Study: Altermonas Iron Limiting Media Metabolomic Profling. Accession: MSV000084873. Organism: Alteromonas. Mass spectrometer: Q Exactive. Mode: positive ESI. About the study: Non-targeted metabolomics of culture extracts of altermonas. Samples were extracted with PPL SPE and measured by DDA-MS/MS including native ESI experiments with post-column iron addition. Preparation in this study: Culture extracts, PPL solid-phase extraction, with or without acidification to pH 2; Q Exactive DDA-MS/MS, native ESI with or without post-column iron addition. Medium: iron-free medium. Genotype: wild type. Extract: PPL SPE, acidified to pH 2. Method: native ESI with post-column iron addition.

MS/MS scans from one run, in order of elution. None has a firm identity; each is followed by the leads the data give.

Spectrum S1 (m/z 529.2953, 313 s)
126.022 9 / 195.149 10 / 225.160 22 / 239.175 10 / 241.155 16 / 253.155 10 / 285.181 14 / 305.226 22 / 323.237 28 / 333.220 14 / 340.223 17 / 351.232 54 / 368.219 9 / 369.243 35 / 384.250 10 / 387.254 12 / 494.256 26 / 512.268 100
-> Ion C26H45N2O7S+, likely [M+NH4]+ of C26H41NO7S; structure open. Class: Steroids and steroid derivatives.
Peak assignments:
- m/z 512.268 C26H42NO7S+
- m/z 494.256 C26H40NO6S+
- m/z 387.254 C24H35O4+
- m/z 285.181 C14H25N2O4+
- m/z 253.155 C13H21N2O3+
- m/z 241.155 C12H21N2O3+
- m/z 239.175 C13H23N2O2+
- m/z 225.160 C12H21N2O2+
- m/z 195.149 C11H19N2O+
- m/z 126.022 C2H8NO3S+

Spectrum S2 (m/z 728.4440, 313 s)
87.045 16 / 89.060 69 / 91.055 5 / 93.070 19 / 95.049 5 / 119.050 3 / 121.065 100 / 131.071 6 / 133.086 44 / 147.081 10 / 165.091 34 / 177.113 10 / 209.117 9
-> [M+NH4]+ of C34H62O15; best candidate, uncertain: OCCOCCOCCOCCOCCOCCOCCOCCOCCOCCOCCOCCOCCOCCOc1ccccc1. Class: Phenol ethers.
Ranked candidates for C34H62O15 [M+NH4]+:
- OCCOCCOCCOCCOCCOCCOCCOCCOCCOCCOCCOCCOCCOCCOc1ccccc1: 0.64
- other: 0.36
Peak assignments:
- m/z 209.117 C12H17O3+
- m/z 177.113 C8H17O4+
- m/z 165.091 C10H13O2+
- m/z 147.081 C10H11O+
- m/z 133.086 C6H13O3+
- m/z 131.071 C6H11O3+
- m/z 121.065 C8H9O+
- m/z 95.049 C6H7O+
- m/z 93.070 C7H9+
- m/z 91.055 C7H7+
- m/z 89.060 C4H9O2+
- m/z 87.045 C4H7O2+

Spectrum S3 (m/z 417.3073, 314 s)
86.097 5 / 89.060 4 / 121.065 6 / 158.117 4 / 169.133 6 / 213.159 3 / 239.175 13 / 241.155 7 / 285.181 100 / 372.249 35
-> Tentative composition C20H41N4O5+.
Peak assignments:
- m/z 372.249 C18H34N3O5+
- m/z 285.181 C14H25N2O4+
- m/z 241.155 C12H21N2O3+
- m/z 239.175 C13H23N2O2+
- m/z 169.133 C9H17N2O+
- m/z 121.065 C8H9O+
- m/z 86.097 C5H12N+
